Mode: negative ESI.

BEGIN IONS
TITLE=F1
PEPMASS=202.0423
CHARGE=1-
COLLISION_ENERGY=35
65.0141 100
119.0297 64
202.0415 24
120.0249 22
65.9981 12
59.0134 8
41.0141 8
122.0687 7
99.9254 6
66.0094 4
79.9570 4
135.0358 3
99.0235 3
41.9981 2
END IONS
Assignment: C10H5FN3O-; most likely C10H6FN3O as [M-H]-. No structure assigned. (p = 0.73). Eluted at 1.0 min.
Peaks:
- 202.0415 C10H5FN3O- (precursor)
- 120.0249 C7H3FN- loss of C3H2N2O
- 119.0297 C8H4F- loss of C2HN3O
- 65.9981 C3NO-
- 65.0141 C3HN2-

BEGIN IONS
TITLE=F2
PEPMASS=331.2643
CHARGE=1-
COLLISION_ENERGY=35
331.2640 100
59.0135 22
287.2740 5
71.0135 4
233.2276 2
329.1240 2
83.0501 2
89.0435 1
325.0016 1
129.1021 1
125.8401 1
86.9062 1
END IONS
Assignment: A weak lead: FA 22:4, C22H36O2, [M-H]-. (p = 0.55). Eluted at 1.0 min.
Peaks:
- 331.2640 C22H35O2- (precursor)
- 83.0501 C5H7O-
- 71.0135 C3H3O2-
- 59.0135 C2H3O2-

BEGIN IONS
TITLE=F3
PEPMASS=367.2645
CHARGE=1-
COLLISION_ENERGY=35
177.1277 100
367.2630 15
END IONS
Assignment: Likely 2,2'-Methylenebis(6-tert-butyl-4-ethylphenol), CCc1cc(Cc2cc(CC)cc(C(C)(C)C)c2O)c(O)c(C(C)(C)C)c1 or a close isomer (C25H36O2, [M-H]-). Class: Benzene and substituted derivatives. (p = 0.79). Eluted at 0.9 min.
Peaks:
- 367.2630 C25H35O2- (precursor)
- 177.1277 C12H17O-
Structure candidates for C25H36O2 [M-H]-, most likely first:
- 2,2'-Methylenebis(6-tert-butyl-4-ethylphenol), CCc1cc(Cc2cc(CC)cc(C(C)(C)C)c2O)c(O)c(C(C)(C)C)c1 0.25
- not listed 0.75

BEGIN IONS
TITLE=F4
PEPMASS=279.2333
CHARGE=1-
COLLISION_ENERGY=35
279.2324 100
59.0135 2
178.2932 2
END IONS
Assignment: Probably FA 18:2, C18H32O2, as [M-H]-. A better scan would help confirm this. (p = 0.74). Eluted at 1.0 min.
Peaks:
- 279.2324 C18H31O2- (precursor)
- 59.0135 C2H3O2-

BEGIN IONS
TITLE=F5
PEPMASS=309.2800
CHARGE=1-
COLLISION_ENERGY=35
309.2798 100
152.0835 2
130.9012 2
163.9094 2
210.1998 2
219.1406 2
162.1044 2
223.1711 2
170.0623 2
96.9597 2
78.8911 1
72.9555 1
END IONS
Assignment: Ion formula probably C20H37O2-. Eluted at 1.0 min.

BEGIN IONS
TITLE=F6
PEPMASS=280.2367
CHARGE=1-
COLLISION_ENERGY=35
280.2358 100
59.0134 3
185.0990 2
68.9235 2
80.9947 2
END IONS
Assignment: Ion formula probably C18H31O2-. The selected precursor is its M+1 isotope peak. Eluted at 1.0 min.

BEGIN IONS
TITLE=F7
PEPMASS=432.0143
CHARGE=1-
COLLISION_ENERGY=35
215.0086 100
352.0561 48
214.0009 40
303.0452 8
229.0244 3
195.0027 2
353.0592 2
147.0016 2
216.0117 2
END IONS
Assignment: C15H12F2N3O6S2-; most likely C15H13F2N3O6S2 as [M-H]-. No structure assigned. Class: Benzimidazoles. (p = 0.90). Eluted at 0.8 min.
Peaks:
- 352.0561 C15H12F2N3O3S- loss of SO3
Structure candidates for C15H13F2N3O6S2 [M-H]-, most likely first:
- COc1c(OS(=O)(=O)O)ccnc1CSc1nc2ccc(OC(F)F)cc2[nH]1 (in silico) 0.16
- not listed 0.84

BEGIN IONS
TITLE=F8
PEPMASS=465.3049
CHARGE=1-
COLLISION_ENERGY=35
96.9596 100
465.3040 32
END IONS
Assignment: [M-H]- of C27H46O4S; a weak lead is cholesterol sulfate, CC(C)CCCC(C)C1CCC2C3CC=C4CC(OS(=O)(=O)O)CCC4(C)C3CCC12C or something close to it. A better scan would help confirm this. (p = 0.60). Eluted at 0.9 min.
Peaks:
- 465.3040 C27H45O4S- (precursor)
- 96.9596 HO4S-
Structure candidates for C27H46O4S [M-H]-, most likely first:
- cholesterol sulfate, CC(C)CCCC(C)C1CCC2C3CC=C4CC(OS(=O)(=O)O)CCC4(C)C3CCC12C 0.39
- 5a-cholest-7-en-3b-ol sulfate, CC(C)CCCC(C)C1CCC2C3=CCC4CC(OS(=O)(=O)O)CCC4(C)C3CCC21C 0.03
- CC(C)CCCC(C)C1CCC2C3CC=C4C(OS(=O)(=O)O)CCCC4(C)C3CCC12C 0.03
- not listed 0.55

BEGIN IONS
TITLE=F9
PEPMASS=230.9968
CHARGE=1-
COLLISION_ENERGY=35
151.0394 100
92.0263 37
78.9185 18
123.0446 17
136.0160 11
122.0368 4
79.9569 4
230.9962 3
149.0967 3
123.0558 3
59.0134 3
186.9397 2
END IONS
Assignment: [M-H]- of C8H8O6S; a weak lead is methyl-4-hydroxybenzoate O-sulfate, COC(=O)c1ccc(OS(=O)(=O)O)cc1 or something close to it. (p = 0.50). Eluted at 0.8 min.
Peaks:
- 230.9962 C8H7O6S- (precursor)
- 151.0394 C8H7O3- loss of SO3
- 136.0160 C7H4O3-•
- 123.0446 C7H7O2-
- 92.0263 C6H4O-•
Structure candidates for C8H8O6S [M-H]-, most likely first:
- methyl-4-hydroxybenzoate O-sulfate, COC(=O)c1ccc(OS(=O)(=O)O)cc1 0.44
- Vanillin-4-sulfate, COc1cc(C=O)ccc1OS(=O)(=O)O 0.04
- COC(=O)c1cccc(OS(=O)(=O)O)c1 (in silico) 0.03
- not listed 0.49

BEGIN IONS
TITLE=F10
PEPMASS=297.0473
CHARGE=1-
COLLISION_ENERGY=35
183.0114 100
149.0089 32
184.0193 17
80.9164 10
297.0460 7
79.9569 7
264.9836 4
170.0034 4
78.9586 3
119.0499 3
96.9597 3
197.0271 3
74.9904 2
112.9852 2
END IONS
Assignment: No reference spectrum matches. Formula candidates: C10H17O6S2-, score 0.86. If right, neutral C10H18O6S2, [M-H]-. The spectrum may be mixed. Eluted at 0.9 min.

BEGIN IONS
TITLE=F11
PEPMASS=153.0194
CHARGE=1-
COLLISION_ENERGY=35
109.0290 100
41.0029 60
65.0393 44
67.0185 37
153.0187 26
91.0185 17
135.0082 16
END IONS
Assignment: C7H5O4-; most likely C7H6O4 as [M-H]-. No structure assigned. (p = 1.00). Eluted at 0.9 min.
Peaks:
- 153.0187 C7H5O4- (precursor)
- 109.0290 C6H5O2- loss of CO2
- 67.0185 C4H3O- loss of C3H2O3
- 65.0393 C5H5- loss of C2O4
- 41.0029 C2HO-
Structure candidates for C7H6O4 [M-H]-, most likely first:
- 2,4-Dihydroxybenzoic acid, O=C(O)c1ccc(O)cc1O 0.30
- 2,6-Dihydroxybenzoic acid, O=C(O)c1c(O)cccc1O 0.08
- not listed 0.62

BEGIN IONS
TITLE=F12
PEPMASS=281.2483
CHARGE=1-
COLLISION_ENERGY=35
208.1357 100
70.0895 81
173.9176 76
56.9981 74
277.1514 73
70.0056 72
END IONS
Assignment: Ion formula probably C18H33O2-. Much of the strong signal is not assigned to this ion. Eluted at 1.0 min.

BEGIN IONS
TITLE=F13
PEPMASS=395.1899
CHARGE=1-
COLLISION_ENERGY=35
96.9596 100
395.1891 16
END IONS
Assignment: [M-H]- of C21H32O5S; best candidate, uncertain: pregnenolone sulfate, CC(=O)C1CCC2C3CC=C4CC(OS(=O)(=O)O)CCC4(C)C3CCC12C. A better scan would help confirm this. (p = 0.61). Eluted at 0.9 min.
Peaks:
- 395.1891 C21H31O5S- (precursor)
- 96.9596 HO4S-
Structure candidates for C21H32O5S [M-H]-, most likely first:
- pregnenolone sulfate, CC(=O)C1CCC2C3CC=C4CC(OS(=O)(=O)O)CCC4(C)C3CCC12C 0.61
- not listed 0.39

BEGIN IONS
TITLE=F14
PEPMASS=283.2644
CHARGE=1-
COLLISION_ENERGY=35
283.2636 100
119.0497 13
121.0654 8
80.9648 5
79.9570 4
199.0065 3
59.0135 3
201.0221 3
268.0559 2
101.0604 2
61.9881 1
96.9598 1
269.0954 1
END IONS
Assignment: Ion formula probably C18H35O2-. Eluted at 0.8 min.

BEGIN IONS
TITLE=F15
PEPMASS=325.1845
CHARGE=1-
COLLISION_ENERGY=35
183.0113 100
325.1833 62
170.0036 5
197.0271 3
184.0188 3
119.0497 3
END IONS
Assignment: [M-H]- of C18H30O3S; a weak lead is 4-dodecan-6-ylbenzenesulfonic acid, CCCCCCC(CCCCC)c1ccc(S(=O)(=O)O)cc1 or something close to it. (p = 0.52). Eluted at 0.9 min.
Peaks:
- 325.1833 C18H29O3S- (precursor)
- 183.0113 C8H7O3S-
Structure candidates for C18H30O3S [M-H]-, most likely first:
- 4-dodecan-3-ylbenzenesulfonic acid, CCCCCCCCCC(CC)c1ccc(S(=O)(=O)O)cc1 0.30
- 4-dodecan-2-ylbenzenesulfonic acid, CCCCCCCCCCC(C)c1ccc(S(=O)(=O)O)cc1 0.09
- 4-dodecan-6-ylbenzenesulfonic acid, CCCCCCC(CCCCC)c1ccc(S(=O)(=O)O)cc1 0.03
- 4-(4,6,8-trimethylnonan-3-yl)benzenesulfonic acid, CCC(c1ccc(S(=O)(=O)O)cc1)C(C)CC(C)CC(C)C 0.03
- not listed 0.55

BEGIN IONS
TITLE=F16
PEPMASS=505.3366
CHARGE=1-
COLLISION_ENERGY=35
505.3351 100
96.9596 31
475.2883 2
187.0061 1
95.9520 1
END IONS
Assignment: C30H49O4S-; most likely C30H50O4S as [M-H]-. No structure assigned. (p = 0.88). Eluted at 0.9 min.
Peaks:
- 505.3351 C30H49O4S- (precursor)
- 187.0061 C7H7O4S-
- 96.9596 HO4S-

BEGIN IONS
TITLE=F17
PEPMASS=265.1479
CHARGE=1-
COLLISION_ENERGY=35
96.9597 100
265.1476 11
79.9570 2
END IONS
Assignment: Likely Dodecyl sulfate, CCCCCCCCCCCCOS(=O)(=O)O or a close isomer (C12H26O4S, [M-H]-). (p = 0.71). Eluted at 0.9 min.
Peaks:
- 265.1476 C12H25O4S- (precursor)
- 96.9597 HO4S-
Structure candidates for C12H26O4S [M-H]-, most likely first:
- Dodecyl sulfate, CCCCCCCCCCCCOS(=O)(=O)O 0.71
- not listed 0.29

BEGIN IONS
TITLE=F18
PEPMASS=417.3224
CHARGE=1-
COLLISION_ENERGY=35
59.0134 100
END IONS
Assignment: Ion formula probably C23H45O6-. (p = 0.85). Eluted at 1.0 min.
Peaks:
- 59.0134 C2H3O2-

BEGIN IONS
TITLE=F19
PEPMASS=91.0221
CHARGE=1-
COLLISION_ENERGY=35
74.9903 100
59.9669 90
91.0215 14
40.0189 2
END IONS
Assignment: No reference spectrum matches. Formula candidates: C3H7OS-, score 0.56. If right, neutral C3H8OS, [M-H]-. Eluted at 0.9 min.

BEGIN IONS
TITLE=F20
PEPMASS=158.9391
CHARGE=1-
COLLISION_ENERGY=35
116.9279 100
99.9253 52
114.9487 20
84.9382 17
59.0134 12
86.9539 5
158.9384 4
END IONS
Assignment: Reads as inorganic or metal-containing ion. (p = 0.80). Eluted at 0.8 min.

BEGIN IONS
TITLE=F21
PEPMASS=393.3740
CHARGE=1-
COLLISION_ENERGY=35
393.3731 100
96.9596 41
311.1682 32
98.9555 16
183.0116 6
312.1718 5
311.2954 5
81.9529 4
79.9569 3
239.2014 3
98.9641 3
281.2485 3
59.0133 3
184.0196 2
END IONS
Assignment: The ion is C26H49O2-. Another ion of the same compound would help confirm this. Eluted at 1.0 min.

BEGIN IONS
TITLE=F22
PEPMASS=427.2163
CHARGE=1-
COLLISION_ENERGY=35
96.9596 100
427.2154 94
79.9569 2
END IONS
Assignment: C22H35O6S-; most likely C22H36O6S as [M-H]-. No structure assigned. (p = 0.85). Eluted at 1.0 min.
Peaks:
- 427.2154 C22H35O6S- (precursor)
- 96.9596 HO4S-

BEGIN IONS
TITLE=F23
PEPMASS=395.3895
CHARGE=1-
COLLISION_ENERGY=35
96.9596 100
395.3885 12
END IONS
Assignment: Ion formula probably C26H51O2-. Another ion of the same compound would help confirm this. Much of the strong signal is not assigned to this ion. The spectrum may be mixed. Eluted at 1.0 min.

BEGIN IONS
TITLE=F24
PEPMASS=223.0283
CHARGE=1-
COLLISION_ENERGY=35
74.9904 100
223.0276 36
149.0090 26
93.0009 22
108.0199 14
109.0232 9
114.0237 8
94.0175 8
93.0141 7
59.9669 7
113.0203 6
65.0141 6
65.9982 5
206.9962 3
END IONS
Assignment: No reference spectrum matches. Formula candidates: C7H11O6S-, score 0.24. Fragments with one fitting formula: 108.0199 C4H2N3O-. Eluted at 1.0 min.

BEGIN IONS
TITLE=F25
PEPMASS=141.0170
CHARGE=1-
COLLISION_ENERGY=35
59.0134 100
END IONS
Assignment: The ion is C4H6NaO4-. Another ion of the same compound would help confirm this. (p = 0.92). Eluted at 0.8 min.
Peaks:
- 59.0134 C2H3O2- loss of C2H3NaO2

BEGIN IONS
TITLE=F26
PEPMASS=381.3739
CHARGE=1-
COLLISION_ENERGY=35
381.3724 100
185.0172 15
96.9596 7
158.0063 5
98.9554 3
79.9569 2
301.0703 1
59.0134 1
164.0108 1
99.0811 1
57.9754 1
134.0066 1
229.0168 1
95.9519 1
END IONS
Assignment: Ion formula probably C25H49O2-. Eluted at 1.0 min.

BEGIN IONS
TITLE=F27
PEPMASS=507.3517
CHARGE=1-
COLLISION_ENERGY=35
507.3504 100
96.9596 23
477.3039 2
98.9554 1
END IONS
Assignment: Ion formula probably C30H51O4S-. (p = 0.83). Eluted at 0.9 min.
Peaks:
- 507.3504 C30H51O4S- (precursor)
- 96.9596 HO4S-

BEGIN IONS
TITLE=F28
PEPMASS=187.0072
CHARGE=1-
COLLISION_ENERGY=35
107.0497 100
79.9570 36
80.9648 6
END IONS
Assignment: C7H7O4S-; most likely C7H8O4S as [M-H]-. No structure assigned. (p = 1.00). Eluted at 0.8 min.
Peaks:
- 107.0497 C7H7O- loss of SO3
- 80.9648 HO3S-
Structure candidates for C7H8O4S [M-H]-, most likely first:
- p-Cresol sulfate, Cc1ccc(OS(=O)(=O)O)cc1 0.47
- o-cresol sulfate, Cc1ccccc1OS(=O)(=O)O 0.05
- not listed 0.48

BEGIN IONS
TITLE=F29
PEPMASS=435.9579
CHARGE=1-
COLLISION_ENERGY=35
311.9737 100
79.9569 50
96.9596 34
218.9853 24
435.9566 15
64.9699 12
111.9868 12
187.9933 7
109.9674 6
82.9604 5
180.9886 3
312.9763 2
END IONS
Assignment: Reads as inorganic or metal-containing ion. (p = 0.80). Eluted at 0.8 min.

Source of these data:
Species: Homo sapiens
Acquired on: Thermo Orbitrap Fusion Lumos Tribrid
Run details: treatment: CD19 CAR T cell therapy; clinical group: leukemia, long-term responder to CD19 CAR T therapy; time: day 28 after CAR T infusion; material: bone marrow serum; method: HILIC negative; outcome: Long-term responders
Project: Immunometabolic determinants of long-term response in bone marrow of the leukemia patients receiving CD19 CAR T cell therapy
